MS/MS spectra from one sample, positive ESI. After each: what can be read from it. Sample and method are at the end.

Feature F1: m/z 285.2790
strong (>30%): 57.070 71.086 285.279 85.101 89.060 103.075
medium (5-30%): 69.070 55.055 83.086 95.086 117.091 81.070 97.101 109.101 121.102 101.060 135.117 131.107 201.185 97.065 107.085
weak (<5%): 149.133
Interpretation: [M+H]+ of C18H36O2; probably stearic acid, CCCCCCCCCCCCCCCCCC(=O)O or a near isomer. Class: Fatty Acyls. Confidence 0.82. Retention time: 23 s.
Peaks: 55.055 = C4H7+; 57.070 = C4H9+; 69.070 = C5H9+; 71.086 = C5H11+; 81.070 = C6H9+; 83.086 = C6H11+; 85.101 = C6H13+; 95.086 = C7H11+; 97.065 = C6H9O+; 97.101 = C7H13+; 101.060 = C5H9O2+; 103.075 = C5H11O2+; 107.085 = C8H11+; 109.101 = C8H13+; 117.091 = C6H13O2+; 121.102 = C9H13+; 131.107 = C7H15O2+; 135.117 = C10H15+; 149.133 = C11H17+; 201.185 = C12H25O2+; 285.279 = C18H37O2+ precursor
Possible structures for C18H36O2 [M+H]+ (probability): stearic acid, CCCCCCCCCCCCCCCCCC(=O)O: 0.42; ethyl hexadecanoate, CCCCCCCCCCCCCCCC(=O)OCC: 0.06; none of these: 0.52

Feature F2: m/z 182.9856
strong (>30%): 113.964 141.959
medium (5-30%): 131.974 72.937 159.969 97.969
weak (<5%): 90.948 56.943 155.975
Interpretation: Likely inorganic or metal-containing ion. Confidence 0.80. Retention time: 34 s.

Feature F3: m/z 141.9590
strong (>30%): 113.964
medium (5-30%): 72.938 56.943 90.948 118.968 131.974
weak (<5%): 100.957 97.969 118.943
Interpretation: Likely inorganic or metal-containing ion. Confidence 0.80. Retention time: 34 s.

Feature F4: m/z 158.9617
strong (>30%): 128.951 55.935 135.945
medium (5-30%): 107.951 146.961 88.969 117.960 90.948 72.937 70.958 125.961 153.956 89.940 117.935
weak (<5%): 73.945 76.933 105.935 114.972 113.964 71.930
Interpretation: Likely inorganic or metal-containing ion. Confidence 0.80. Retention time: 34 s.

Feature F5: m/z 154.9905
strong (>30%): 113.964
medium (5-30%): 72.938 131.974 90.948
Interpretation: Likely inorganic or metal-containing ion. Confidence 0.80. Retention time: 35 s.

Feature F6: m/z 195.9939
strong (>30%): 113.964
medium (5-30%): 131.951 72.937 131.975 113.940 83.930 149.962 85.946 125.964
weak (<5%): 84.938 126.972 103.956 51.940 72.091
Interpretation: Likely inorganic or metal-containing ion. Confidence 0.80. Retention time: 35 s.

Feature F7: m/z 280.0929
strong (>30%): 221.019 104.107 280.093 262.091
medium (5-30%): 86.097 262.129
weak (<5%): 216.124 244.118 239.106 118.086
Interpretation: [M+Na]+ of C8H20NO6P; best candidate, uncertain: Glycero-3-phosphocholine, C[N+](C)(C)CCOP(=O)([O-])OCC(O)CO. Confidence 0.54. Retention time: 40 s.
Peaks: 86.097 = C5H12N+; 104.107 = C5H14NO+; 221.019 = C5H11NaO6P+; 280.093 = C8H20NNaO6P+ precursor
Possible structures for C8H20NO6P [M+Na]+ (probability): Glycero-3-phosphocholine, C[N+](C)(C)CCOP(=O)([O-])OCC(O)CO: 0.54; none of these: 0.46

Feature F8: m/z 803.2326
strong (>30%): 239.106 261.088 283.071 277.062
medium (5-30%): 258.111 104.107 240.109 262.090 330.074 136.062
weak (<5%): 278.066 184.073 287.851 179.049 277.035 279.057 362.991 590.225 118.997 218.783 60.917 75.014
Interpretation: No confident formula. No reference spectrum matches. Retention time: 40 s.

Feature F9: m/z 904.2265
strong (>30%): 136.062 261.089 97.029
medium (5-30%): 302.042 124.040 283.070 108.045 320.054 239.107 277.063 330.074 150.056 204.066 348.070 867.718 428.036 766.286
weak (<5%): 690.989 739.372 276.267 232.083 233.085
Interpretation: No confident formula. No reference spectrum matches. Retention time: 44 s.

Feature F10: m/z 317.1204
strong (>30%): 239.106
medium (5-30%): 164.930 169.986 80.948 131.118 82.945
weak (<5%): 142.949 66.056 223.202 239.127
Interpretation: Ranked ion formulas (unconfirmed): C10H25N2O5S2+, score 0.12; C18H21O3S+, score 0.10. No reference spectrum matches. Retention time: 44 s.

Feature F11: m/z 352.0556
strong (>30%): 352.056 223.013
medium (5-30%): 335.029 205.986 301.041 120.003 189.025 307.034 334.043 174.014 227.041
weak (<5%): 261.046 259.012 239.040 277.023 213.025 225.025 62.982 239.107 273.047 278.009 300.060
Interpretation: Mass differences fit NH3 to 335.029, CH3NO to 307.034, C5H7NO3 to 223.013. Ranked ion formulas (unconfirmed): C12H19ClN3O3S2+, score 0.23. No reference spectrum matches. Retention time: 46 s.

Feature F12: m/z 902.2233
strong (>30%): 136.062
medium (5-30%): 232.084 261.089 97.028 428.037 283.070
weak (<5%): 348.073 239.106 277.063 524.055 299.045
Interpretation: No confident formula. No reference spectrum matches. Retention time: 50 s.

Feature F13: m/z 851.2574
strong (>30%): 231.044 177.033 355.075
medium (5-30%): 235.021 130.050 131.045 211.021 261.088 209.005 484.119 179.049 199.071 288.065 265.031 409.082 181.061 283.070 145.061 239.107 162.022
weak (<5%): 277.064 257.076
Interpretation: No confident formula. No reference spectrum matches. Retention time: 51 s.

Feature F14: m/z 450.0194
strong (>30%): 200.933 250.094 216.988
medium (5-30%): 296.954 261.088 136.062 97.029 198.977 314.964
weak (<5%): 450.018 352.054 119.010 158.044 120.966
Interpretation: The ion is C10H15N5NaO10P2+. Retention time: 53 s.

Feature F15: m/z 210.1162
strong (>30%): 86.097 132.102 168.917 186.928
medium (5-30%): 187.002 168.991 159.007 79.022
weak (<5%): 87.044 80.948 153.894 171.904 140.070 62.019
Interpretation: No confident formula. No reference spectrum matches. Retention time: 54 s.

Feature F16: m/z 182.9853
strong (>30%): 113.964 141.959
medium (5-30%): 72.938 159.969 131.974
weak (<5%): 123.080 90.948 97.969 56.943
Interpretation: Likely inorganic or metal-containing ion. Confidence 0.80. Retention time: 67 s.

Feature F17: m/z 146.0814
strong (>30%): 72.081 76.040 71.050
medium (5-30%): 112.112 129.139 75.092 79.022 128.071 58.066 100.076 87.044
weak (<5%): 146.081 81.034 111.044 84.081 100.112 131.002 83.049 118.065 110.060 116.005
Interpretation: [M+H]+ of C6H11NO3; best candidate, uncertain: N-Isobutyrylglycine, CC(C)C(=O)NCC(=O)O. Class: Carboxylic acids and derivatives. Confidence 0.68. Retention time: 72 s.
Peaks: 58.066 = C3H8N+; 71.050 = C4H7O+; 72.081 = C4H10N+; 76.040 = C2H6NO2+; 81.034 = C5H5O+; 87.044 = C4H7O2+; 100.076 = C5H10NO+; 111.044 = C6H7O2+; 128.071 = C6H10NO2+; 146.081 = C6H12NO3+ precursor
Possible structures for C6H11NO3 [M+H]+ (probability): N-Isobutyrylglycine, CC(C)C(=O)NCC(=O)O: 0.68; none of these: 0.32

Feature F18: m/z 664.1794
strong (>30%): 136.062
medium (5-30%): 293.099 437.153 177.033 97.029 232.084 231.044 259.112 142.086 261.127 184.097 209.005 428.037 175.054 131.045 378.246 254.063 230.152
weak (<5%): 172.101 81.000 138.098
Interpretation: No confident formula. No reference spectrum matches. Retention time: 106 s.

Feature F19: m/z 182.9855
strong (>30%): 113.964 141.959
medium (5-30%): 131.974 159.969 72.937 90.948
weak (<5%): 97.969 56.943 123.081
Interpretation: Likely inorganic or metal-containing ion. Confidence 0.80. Retention time: 121 s.

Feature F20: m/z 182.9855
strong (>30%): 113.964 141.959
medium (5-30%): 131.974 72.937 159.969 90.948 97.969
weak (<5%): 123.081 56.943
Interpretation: Likely inorganic or metal-containing ion. Confidence 0.80. Retention time: 177 s.

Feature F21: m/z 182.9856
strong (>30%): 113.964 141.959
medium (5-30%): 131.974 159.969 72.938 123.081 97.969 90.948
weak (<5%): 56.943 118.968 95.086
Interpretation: Likely inorganic or metal-containing ion. Confidence 0.80. Retention time: 223 s.

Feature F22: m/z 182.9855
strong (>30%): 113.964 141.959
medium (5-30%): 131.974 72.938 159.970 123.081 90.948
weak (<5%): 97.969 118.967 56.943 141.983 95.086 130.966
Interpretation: Likely inorganic or metal-containing ion. Confidence 0.80. Retention time: 249 s.

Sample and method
Source: Mus musculus
Mass spectrometer: Q Exactive
Preparation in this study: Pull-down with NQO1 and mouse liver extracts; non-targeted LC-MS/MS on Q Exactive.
Sample: material: liver extract
Project: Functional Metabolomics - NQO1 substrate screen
Tags: Functional Metabolomics, NQO1, Non-targeted LC-MS/MS, Pull-down
MassIVE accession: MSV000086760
